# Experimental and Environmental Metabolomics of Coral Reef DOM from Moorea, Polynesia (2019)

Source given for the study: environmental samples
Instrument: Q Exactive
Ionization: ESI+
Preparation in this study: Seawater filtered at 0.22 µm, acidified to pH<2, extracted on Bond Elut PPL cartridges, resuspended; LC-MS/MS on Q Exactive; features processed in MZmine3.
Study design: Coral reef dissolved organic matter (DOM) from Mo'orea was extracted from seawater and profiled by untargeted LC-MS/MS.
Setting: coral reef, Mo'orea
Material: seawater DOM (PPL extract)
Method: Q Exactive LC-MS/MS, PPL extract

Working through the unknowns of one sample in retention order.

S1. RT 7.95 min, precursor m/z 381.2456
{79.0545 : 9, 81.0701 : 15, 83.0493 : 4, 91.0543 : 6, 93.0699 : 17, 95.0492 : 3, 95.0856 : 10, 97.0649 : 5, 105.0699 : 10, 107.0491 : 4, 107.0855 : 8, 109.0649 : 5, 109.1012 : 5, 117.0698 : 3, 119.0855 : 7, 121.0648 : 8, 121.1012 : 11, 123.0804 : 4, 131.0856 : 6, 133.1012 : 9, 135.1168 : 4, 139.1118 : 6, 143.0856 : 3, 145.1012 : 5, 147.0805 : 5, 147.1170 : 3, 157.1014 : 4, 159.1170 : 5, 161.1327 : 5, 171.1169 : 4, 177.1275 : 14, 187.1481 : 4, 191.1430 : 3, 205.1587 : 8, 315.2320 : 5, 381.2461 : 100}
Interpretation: Small ions: 171.1169 C13H15+, 161.1327 C12H17+, 159.1170 C12H15+, 157.1014 C12H13+, 147.1170 C11H15+, 145.1012 C11H13+, 143.0856 C11H11+, 139.1118 C9H15O+, 135.1168 C10H15+, 133.1012 C10H13+, 131.0856 C10H11+, 123.0804 C8H11O+, 121.1012 C9H13+, 121.0648 C8H9O+, 119.0855 C9H11+, 117.0698 C9H9+, 109.1012 C8H13+, 109.0649 C7H9O+, 107.0855 C8H11+, 107.0491 C7H7O+, 105.0699 C8H9+, 97.0649 C6H9O+, 95.0856 C7H11+, 95.0492 C6H7O+, 93.0699 C7H9+, 91.0543 C7H7+, 83.0493 C5H7O+, 81.0701 C6H9+, 79.0545 C6H7+. Often a marker: 91.0543 (benzyl or tropylium); isomers are possible. Formula candidates: C22H37O3S+, score 0.42.

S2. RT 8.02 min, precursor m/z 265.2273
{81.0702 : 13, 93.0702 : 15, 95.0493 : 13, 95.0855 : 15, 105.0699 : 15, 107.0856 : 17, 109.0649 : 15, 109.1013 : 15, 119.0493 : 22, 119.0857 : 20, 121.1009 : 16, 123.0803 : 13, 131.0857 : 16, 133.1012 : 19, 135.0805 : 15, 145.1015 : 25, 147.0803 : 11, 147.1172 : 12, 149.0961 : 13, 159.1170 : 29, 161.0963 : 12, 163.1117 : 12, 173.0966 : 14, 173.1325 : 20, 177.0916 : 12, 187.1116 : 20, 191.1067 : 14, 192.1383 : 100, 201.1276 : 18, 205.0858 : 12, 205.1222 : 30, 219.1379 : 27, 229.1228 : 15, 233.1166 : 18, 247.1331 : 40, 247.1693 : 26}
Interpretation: Small ions: 163.1117 C11H15O+, 149.0961 C10H13O+, 147.1172 C11H15+, 135.0805 C9H11O+, 133.1012 C10H13+, 123.0803 C8H11O+, 121.1009 C9H13+, 119.0857 C9H11+, 109.1013 C8H13+, 109.0649 C7H9O+, 107.0856 C8H11+, 105.0699 C8H9+, 95.0855 C7H11+, 95.0493 C6H7O+, 93.0702 C7H9+, 81.0702 C6H9+.

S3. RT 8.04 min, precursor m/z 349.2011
{81.0701 : 28 "C6H9+", 93.0699 : 26 "C7H9+", 95.0856 : 36 "C7H11+", 105.0700 : 34 "C8H9+", 107.0856 : 38 "C8H11+", 109.0649 : 31 "C7H9O+", 109.1014 : 29 "C8H13+", 119.0854 : 34 "C9H11+", 121.1014 : 28 "C9H13+", 123.0806 : 28 "C8H11O+", 131.0856 : 25 "C10H11+", 133.1013 : 28 "C10H13+", 135.0804 : 28 "C9H11O+", 145.1014 : 44 "C11H13+", 147.0809 : 26 "C10H11O+", 147.1170 : 25 "C11H15+", 151.0755 : 29 "C9H11O2+", 157.1012 : 31 "C12H13+", 159.1171 : 30 "C12H15+", 161.0965 : 29 "C11H13O+", 171.1170 : 31 "C13H15+", 173.0961 : 29 "C12H13O+", 173.1325 : 27 "C13H17+", 183.1170 : 27 "C14H15+", 185.1328 : 28 "C14H17+", 229.1229 : 29 "C15H17O2+", 243.1379 : 31 "C16H19O2+", 257.1538 : 27 "C17H21O2+ (C3H8O3 lost)", 271.1689 : 27 "C18H23O2+ (C2H6O3 lost)", 285.1852 : 39 "C19H25O2+ (CH2O2 + H2O lost)", 303.1597 : 24 "C18H23O4+ (C2H6O lost)", 313.1440 : 23, 313.1803 : 44 "C20H25O3+ (2 H2O lost)", 331.1538 : 45, 331.1906 : 79 "C20H27O4+ (H2O lost)", 349.2014 : 100 "C20H29O5+ (precursor)"}
Interpretation: C20H29O5+; most likely C20H28O5 as [M+H]+. No structure assigned. (p = 0.71).
Structure candidates for C20H28O5 [M+H]+, most likely first: Tricholomalide A, C=C1COC2C3C(=O)CC(C(C)C)C3(C)CC3OC(=O)CC3(C)C12O, p=0.06; CC(C)C12C=C3C(O)CC4C5(C)CCC(OC5=O)C4(C)C3(CC1)OO2, p=0.04; not listed, p=0.90

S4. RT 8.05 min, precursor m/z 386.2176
{81.0700 : 13 "C6H9+", 93.0700 : 15 "C7H9+", 95.0857 : 15 "C7H11+", 105.0700 : 13 "C8H9+", 107.0858 : 16 "C8H11+", 109.0651 : 12 "C7H9O+", 109.1012 : 15 "C8H13+", 119.0856 : 16 "C9H11+", 121.1012 : 13 "C9H13+", 133.1014 : 14 "C10H13+", 161.0961 : 16 "C11H13O+", 164.1071 : 13 "C10H14NO+", 171.1172 : 13 "C13H15+", 175.1116 : 12 "C12H15O+", 203.1071 : 14 "C13H15O2+", 205.1233 : 12 "C13H17O2+", 206.1541 : 87 "C13H20NO+", 217.1224 : 15, 224.1647 : 100 "C13H22NO2+", 231.1388 : 15, 245.1544 : 13 "C16H21O2+", 259.1331 : 15 "C16H19O3+", 273.1489 : 18 "C17H21O3+", 287.0078 : 24, 287.1645 : 12 "C18H23O3+ (CH9NO4 lost)", 291.1592 : 19 "C17H23O4+ (C2H9NO3 lost)", 301.1438 : 16 "C18H21O4+ (CH11NO3 lost)", 305.1751 : 29 "C18H25O4+ (CH7NO3 lost)", 309.1699 : 20 "C17H25O5+ (C2H7NO2 lost)", 319.1542 : 24 "C18H23O5+ (CH9NO2 lost)", 323.1853 : 24 "C18H27O5+ (CH5NO2 lost)", 333.1750 : 17, 333.2014 : 17, 337.1652 : 26 "C18H25O6+ (CH7NO lost)", 351.1801 : 36 "C19H27O6+ (H2O + NH3 lost)", 369.1959 : 14}
Interpretation: C19H32NO7+; most likely C19H31NO7 as [M+H]+. No structure assigned. (p = 0.89)

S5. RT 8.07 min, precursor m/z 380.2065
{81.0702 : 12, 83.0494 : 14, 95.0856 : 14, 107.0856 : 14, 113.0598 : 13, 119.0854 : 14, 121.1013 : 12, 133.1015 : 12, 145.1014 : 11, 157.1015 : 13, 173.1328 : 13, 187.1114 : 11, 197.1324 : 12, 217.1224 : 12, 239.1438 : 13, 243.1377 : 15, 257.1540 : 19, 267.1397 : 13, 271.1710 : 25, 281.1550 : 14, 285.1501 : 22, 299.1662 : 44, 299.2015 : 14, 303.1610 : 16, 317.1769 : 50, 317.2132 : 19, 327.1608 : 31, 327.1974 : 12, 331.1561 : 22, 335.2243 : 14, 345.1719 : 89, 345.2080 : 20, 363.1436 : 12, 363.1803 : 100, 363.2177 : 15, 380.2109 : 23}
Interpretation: Ion formula C20H30NO6+; adduct and structure open. This scan alone may not settle the call.

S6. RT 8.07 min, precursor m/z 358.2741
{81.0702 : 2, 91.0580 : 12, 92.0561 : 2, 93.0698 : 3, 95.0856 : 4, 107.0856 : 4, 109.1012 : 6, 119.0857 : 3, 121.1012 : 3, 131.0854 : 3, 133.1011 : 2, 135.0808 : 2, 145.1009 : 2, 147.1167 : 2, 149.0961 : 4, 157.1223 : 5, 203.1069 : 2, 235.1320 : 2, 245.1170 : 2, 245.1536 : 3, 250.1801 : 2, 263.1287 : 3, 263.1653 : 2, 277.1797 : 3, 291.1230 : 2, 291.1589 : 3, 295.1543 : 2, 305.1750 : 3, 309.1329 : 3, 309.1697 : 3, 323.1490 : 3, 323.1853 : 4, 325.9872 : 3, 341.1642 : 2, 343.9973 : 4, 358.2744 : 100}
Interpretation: Small ions: 157.1223 C9H17O2+, 149.0961 C10H13O+, 147.1167 C11H15+, 145.1009 C11H13+, 135.0808 C9H11O+, 133.1011 C10H13+, 131.0854 C10H11+, 121.1012 C9H13+, 119.0857 C9H11+, 109.1012 C8H13+, 107.0856 C8H11+, 95.0856 C7H11+, 93.0698 C7H9+, 81.0702 C6H9+.

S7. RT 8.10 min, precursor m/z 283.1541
{81.0701 : 13 "C6H9+", 83.0493 : 8 "C5H7O+", 83.0857 : 19 "C6H11+", 85.0285 : 20 "C4H5O2+", 93.0701 : 10 "C7H9+", 95.0855 : 11 "C7H11+", 105.0700 : 9 "C8H9+", 107.0856 : 62 "C8H11+", 109.0649 : 9 "C7H9O+", 109.1014 : 10 "C8H13+", 119.0855 : 9 "C9H11+", 121.1011 : 16 "C9H13+", 123.0805 : 11 "C8H11O+", 125.0962 : 100 "C8H13O+", 133.1011 : 9 "C10H13+", 137.0964 : 8 "C9H13O+", 139.0754 : 19 "C8H11O2+", 139.1118 : 12 "C9H15O+", 141.0547 : 27 "C7H9O3+", 145.1012 : 23 "C11H13+", 149.0598 : 30 "C9H9O2+", 149.0960 : 7 "C10H13O+", 159.1169 : 12 "C12H15+", 163.1119 : 11 "C11H15O+", 165.0909 : 11 "C10H13O2+", 173.0958 : 8 "C12H13O+", 181.1223 : 49 "C11H17O2+", 187.1118 : 15 "C13H15O+ (C2H8O4 lost)", 191.1067 : 13 "C12H15O2+ (C3H8O3 lost)", 205.1224 : 38 "C13H17O2+ (C2H6O3 lost)", 219.1375 : 9 "C14H19O2+ (CH2O2 + H2O lost)", 223.1326 : 86 "C13H19O3+ (C2H4O2 lost)", 233.1181 : 9 "C14H17O3+ (CH6O2 lost)", 247.1317 : 7, 247.1696 : 7, 251.1290 : 9 "C14H19O4+ (CH4O lost)"}
Interpretation: C15H23O5+; most likely C15H22O5 as [M+H]+. No structure assigned. (p = 0.87)

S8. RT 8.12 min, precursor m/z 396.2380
{81.0701 : 29 "C6H9+", 86.0965 : 27, 95.0492 : 29 "C6H7O+", 95.0857 : 30 "C7H11+", 107.0855 : 35 "C8H11+", 121.1013 : 29 "C9H13+", 133.1015 : 29 "C10H13+", 135.0806 : 45 "C9H11O+", 145.1010 : 30 "C11H13+", 161.0965 : 26 "C11H13O+", 213.1277 : 27 "C15H17O+", 217.1227 : 26 "C14H17O2+", 255.1378 : 31, 269.1540 : 31 "C18H21O2+", 273.1491 : 29, 283.1384 : 26, 287.1644 : 30 "C18H23O3+", 297.1486 : 27 "C19H21O3+ (C2H13NO3 lost)", 297.1847 : 32 "C20H25O2+ (CH9NO4 lost)", 301.1439 : 39 "C18H21O4+ (C3H13NO2 lost)", 301.1807 : 40 "C19H25O3+ (C2H9NO3 lost)", 315.1595 : 49 "C19H23O4+ (C2H11NO2 lost)", 315.1962 : 55 "C20H27O3+ (CH7NO3 lost)", 319.1545 : 40 "C18H23O5+ (C3H11NO lost)", 329.1750 : 39 "C20H25O4+ (CH9NO2 lost)", 333.1697 : 61 "C19H25O5+ (C2H9NO lost)", 333.2069 : 40 "C20H29O4+ (CH5NO2 lost)", 343.1538 : 28, 343.1908 : 59 "C21H27O4+ (2 H2O + NH3 lost)", 347.1486 : 37, 347.1864 : 39 "C20H27O5+ (CH7NO lost)", 361.1643 : 100, 361.2022 : 100 "C21H29O5+ (H2O + NH3 lost)", 364.2494 : 49, 379.1751 : 97, 379.2137 : 45}
Interpretation: Ion formula C21H34NO6+; adduct and structure open. (p = 1.00)

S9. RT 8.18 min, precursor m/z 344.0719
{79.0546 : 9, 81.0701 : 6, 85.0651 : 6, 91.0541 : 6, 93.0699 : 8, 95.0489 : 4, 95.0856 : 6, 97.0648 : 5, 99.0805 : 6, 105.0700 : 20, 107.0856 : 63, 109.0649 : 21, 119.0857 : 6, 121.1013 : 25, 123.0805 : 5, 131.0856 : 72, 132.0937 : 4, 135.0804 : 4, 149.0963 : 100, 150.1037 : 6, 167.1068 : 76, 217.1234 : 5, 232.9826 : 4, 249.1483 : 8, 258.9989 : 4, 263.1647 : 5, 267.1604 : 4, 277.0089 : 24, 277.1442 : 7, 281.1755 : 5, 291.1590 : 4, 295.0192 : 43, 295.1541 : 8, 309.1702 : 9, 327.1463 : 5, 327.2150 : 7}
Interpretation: Small ions: 131.0856 C10H11+, 123.0805 C8H11O+, 121.1013 C9H13+, 119.0857 C9H11+, 109.0649 C7H9O+, 107.0856 C8H11+, 105.0700 C8H9+, 99.0805 C6H11O+, 95.0856 C7H11+, 93.0699 C7H9+, 91.0541 C7H7+, 85.0651 C5H9O+, 81.0701 C6H9+, 79.0546 C6H7+. Formula candidates: C15H19ClNO4S+, score 0.09.

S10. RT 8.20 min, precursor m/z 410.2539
{93.0701 : 24 "C7H9+", 95.0857 : 20 "C7H11+", 105.0700 : 21 "C8H9+", 107.0855 : 31 "C8H11+", 109.0647 : 25 "C7H9O+", 109.1015 : 21 "C8H13+", 119.0855 : 29 "C9H11+", 121.1014 : 25 "C9H13+", 123.0803 : 22 "C8H11O+", 133.1013 : 25 "C10H13+", 145.1015 : 22 "C11H13+", 157.1013 : 26 "C12H13+", 159.1167 : 24 "C12H15+", 171.1166 : 21 "C13H15+", 175.1119 : 22 "C12H15O+", 255.1385 : 21, 269.1536 : 27, 283.1694 : 24 "C19H23O2+", 287.1650 : 20, 297.1492 : 30 "C19H21O3+", 301.1442 : 23, 301.1802 : 21 "C19H25O3+", 311.1646 : 31 "C20H23O3+ (C2H13NO3 lost)", 315.1595 : 41 "C19H23O4+ (C3H13NO2 lost)", 329.1752 : 59 "C20H25O4+ (C2H11NO2 lost)", 329.2119 : 22 "C21H29O3+ (CH7NO3 lost)", 333.1701 : 36 "C19H25O5+ (C3H11NO lost)", 343.1544 : 29, 347.1858 : 75 "C20H27O5+ (C2H9NO lost)", 357.1700 : 44, 357.2075 : 35 "C22H29O4+ (2 H2O + NH3 lost)", 359.0280 : 48, 361.1650 : 46, 375.1806 : 100, 375.2185 : 53, 393.1910 : 90}
Interpretation: C22H36NO6+; most likely C22H32O6 as [M+NH4]+. No structure assigned. (p = 0.97)

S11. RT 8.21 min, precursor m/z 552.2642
{81.0702 : 3, 87.0442 : 39 "C4H7O2+", 93.0699 : 4, 95.0858 : 3, 105.0547 : 6 "C4H9O3+", 107.0860 : 4, 109.0650 : 4, 109.1013 : 3, 119.0856 : 3, 121.1016 : 4, 131.0856 : 3, 149.0964 : 4, 155.0704 : 100 "C8H11O3+", 158.1540 : 3, 159.1170 : 3, 173.0811 : 19 "C8H13O4+", 191.0914 : 10 "C8H15O5+", 241.1063 : 10 "C12H17O5+", 259.1177 : 29 "C12H19O6+", 277.1281 : 9 "C12H21O7+", 345.1546 : 13 "C16H25O8+", 363.1651 : 7 "C16H27O9+"}
Interpretation: Likely CC(O)CC(=O)OC(C)CC(=O)OC(C)CC(=O)OC(C)CC(=O)OC(C)CC(=O)OC(C)CC(=O)O (C24H38O13, [M+NH4]+). Likely class: Carboxylic acids and derivatives. (p = 0.74).
Structure candidates for C24H38O13 [M+NH4]+, most likely first: CC(O)CC(=O)OC(C)CC(=O)OC(C)CC(=O)OC(C)CC(=O)OC(C)CC(=O)OC(C)CC(=O)O, p=0.74; not listed, p=0.26

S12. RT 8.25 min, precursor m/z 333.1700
{81.0701 : 26 "C6H9+", 93.0699 : 33 "C7H9+", 95.0492 : 21 "C6H7O+", 95.0857 : 26 "C7H11+", 105.0700 : 24 "C8H9+", 107.0855 : 38 "C8H11+", 109.0650 : 27 "C7H9O+", 109.1012 : 28 "C8H13+", 119.0857 : 34 "C9H11+", 121.1013 : 31 "C9H13+", 131.0856 : 22 "C10H11+", 133.1013 : 28 "C10H13+", 135.0806 : 24 "C9H11O+", 145.1015 : 29 "C11H13+", 147.1170 : 21 "C11H15+", 149.0964 : 22 "C10H13O+", 157.1015 : 33 "C12H13+", 159.1170 : 30 "C12H15+", 171.1169 : 32 "C13H15+", 173.0965 : 27 "C12H13O+", 185.1326 : 23 "C14H17+", 199.1122 : 24 "C14H15O+", 209.1331 : 23 "C16H17+", 213.1274 : 25 "C15H17O+", 227.1433 : 21 "C16H19O+", 255.1379 : 28 "C17H19O2+ (C2H6O3 lost)", 269.1539 : 31 "C18H21O2+ (CH2O2 + H2O lost)", 269.1901 : 24, 273.1490 : 27 "C17H21O3+ (C2H4O2 lost)", 287.1645 : 41 "C18H23O3+ (CH2O2 lost)", 287.2007 : 25, 297.1484 : 22 "C19H21O3+ (2 H2O lost)", 297.1856 : 37, 315.1594 : 51 "C19H23O4+ (H2O lost)", 315.1960 : 75, 333.1694 : 100 "C19H25O5+ (precursor)"}
Interpretation: Ion formula C19H25O5+; adduct and structure open. (p = 1.00)

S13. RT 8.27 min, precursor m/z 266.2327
{75.1001 : 3, 81.0703 : 3, 97.1013 : 8 "C7H13+", 101.0964 : 6 "C6H13O+", 113.0598 : 3, 115.1119 : 82 "C7H15O+", 117.0911 : 35 "C6H13O2+", 126.0915 : 9, 168.1020 : 6, 171.0808 : 3, 173.1538 : 100 "C10H21O2+ (C3H11NO2 lost)", 203.1431 : 4, 206.1556 : 3, 231.1382 : 10, 231.1957 : 3, 234.1492 : 7, 248.1329 : 4, 248.1697 : 5, 248.2013 : 8, 249.1503 : 12, 249.2063 : 71 "C13H29O4+ (NH3 lost)"}
Interpretation: Tentatively Tri(propylene glycol) butyl ether, CCCCOCC(C)OCC(C)OCC(C)O (C13H28O4, [M+NH4]+). (p = 0.68).
Structure candidates for C13H28O4 [M+NH4]+, most likely first: Tri(propylene glycol) butyl ether, CCCCOCC(C)OCC(C)OCC(C)O, p=0.68; 3-[3-(3-butoxypropoxy)propoxy]propan-1-ol, CCCCOCCCOCCCOCCCO, p=0.08; not listed, p=0.24

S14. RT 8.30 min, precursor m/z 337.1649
{81.0701 : 63 "C6H9+", 83.0494 : 60 "C5H7O+", 85.0649 : 54 "C5H9O+", 93.0701 : 57 "C7H9+", 95.0856 : 74 "C7H11+", 105.0699 : 56 "C8H9+", 107.0856 : 79 "C8H11+", 109.0650 : 70 "C7H9O+", 109.1012 : 67 "C8H13+", 119.0855 : 66 "C9H11+", 121.1012 : 73 "C9H13+", 123.0805 : 46 "C8H11O+", 131.0857 : 45 "C10H11+", 133.1012 : 66 "C10H13+", 135.0806 : 51 "C9H11O+", 145.1014 : 57 "C11H13+", 147.1171 : 58 "C11H15+", 149.0963 : 51 "C10H13O+", 157.1014 : 63 "C12H13+", 159.1171 : 53 "C12H15+", 161.0962 : 51 "C11H13O+", 163.1123 : 44 "C11H15O+", 171.1168 : 49 "C13H15+", 173.1328 : 56 "C13H17+", 189.1275 : 44 "C13H17O+", 217.1224 : 52 "C14H17O2+", 231.1388 : 52 "C15H19O2+", 245.1539 : 44 "C16H21O2+ (C2H4O4 lost)", 259.1335 : 53 "C16H19O3+ (C2H6O3 lost)", 259.1689 : 52 "C17H23O2+ (CH2O4 lost)", 273.1837 : 56, 301.1433 : 44 "C18H21O4+ (2 H2O lost)", 301.1801 : 85, 319.1543 : 61 "C18H23O5+ (H2O lost)", 319.1906 : 100, 337.1643 : 92 "C18H25O6+ (precursor)"}
Interpretation: C18H25O6+; most likely C18H24O6 as [M+H]+. No structure assigned. (p = 0.72)

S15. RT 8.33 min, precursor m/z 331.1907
{79.0545 : 16 "C6H7+", 81.0701 : 35 "C6H9+", 83.0494 : 15 "C5H7O+", 83.0858 : 16 "C6H11+", 85.0286 : 41 "C4H5O2+", 85.1014 : 43 "C6H13+", 91.0543 : 17 "C7H7+", 93.0700 : 31 "C7H9+", 95.0492 : 16 "C6H7O+", 95.0856 : 45 "C7H11+", 97.1014 : 16 "C7H13+", 105.0699 : 20 "C8H9+", 107.0856 : 29 "C8H11+", 109.1014 : 21 "C8H13+", 113.0962 : 40 "C7H13O+", 119.0858 : 25 "C9H11+", 121.1014 : 37 "C9H13+", 125.0963 : 25 "C8H13O+", 131.0856 : 18 "C10H11+", 133.1013 : 20 "C10H13+", 135.1170 : 16 "C10H15+", 139.1119 : 34 "C9H15O+", 141.1275 : 17 "C9H17O+", 145.1015 : 20 "C11H13+", 147.1168 : 28 "C11H15+", 149.0965 : 21 "C10H13O+", 157.1013 : 16 "C12H13+", 165.1276 : 24 "C11H17O+", 171.1172 : 18 "C13H15+", 185.1174 : 38 "C10H17O3+", 189.1121 : 18 "C9H17O4+", 277.2167 : 71, 285.1855 : 21 "C19H25O2+ (CH2O2 lost)", 295.2273 : 100, 313.1804 : 35 "C20H25O3+ (H2O lost)", 331.1907 : 66 "C20H27O4+ (precursor)"}
Interpretation: Ion formula C20H27O4+; adduct and structure open. (p = 1.00)
